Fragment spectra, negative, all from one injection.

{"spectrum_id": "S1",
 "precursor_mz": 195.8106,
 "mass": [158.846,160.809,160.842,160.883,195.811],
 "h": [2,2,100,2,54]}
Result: Likely inorganic or metal-containing ion. Estimated probability 0.80. Elutes at 136 s. Energy setting: 57.

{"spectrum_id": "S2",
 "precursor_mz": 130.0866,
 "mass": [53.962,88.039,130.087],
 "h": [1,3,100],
 "assignment": ["","C3H6NO2- loss of C3H6","precursor"]}
Result: Ion C6H12NO2-, likely [M-H]- of C6H13NO2; structure open. A better scan would help confirm this. Estimated probability 0.74. Elutes at 138 s. Energy setting: 57.
Possible structures for C6H13NO2 [M-H]- (probability): 32% Leucine, CC(C)CC(N)C(=O)O; 8% 2-(propan-2-ylamino)propanoic acid, CC(C)NC(C)C(=O)O; 6% 1-(ethylamino)-2-methylprop-2-ene-1,1-diol, C=C(C)C(O)(O)NCC; 54% not listed

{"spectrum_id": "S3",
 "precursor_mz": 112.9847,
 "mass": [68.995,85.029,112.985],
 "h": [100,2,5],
 "assignment": ["CF3- loss of CO2","","precursor"]}
Result: Likely Trifluoroacetic acid, O=C(O)C(F)(F)F (C2HF3O2, [M-H]-). Class: Carboxylic acids and derivatives. Estimated probability 0.82. Elutes at 144 s. Energy setting: 57.
Possible structures for C2HF3O2 [M-H]- (probability): 82% Trifluoroacetic acid, O=C(O)C(F)(F)F; 18% not listed

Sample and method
Mass spectrometer: Thermo Q Exactive HF hybrid Orbitrap
Treatment: Vesamicolhydrochloride
Material: bacterial growth medium
Run type: medium control
Medium: Brain Heart Infusion
Dose: 20 µM
Dataset: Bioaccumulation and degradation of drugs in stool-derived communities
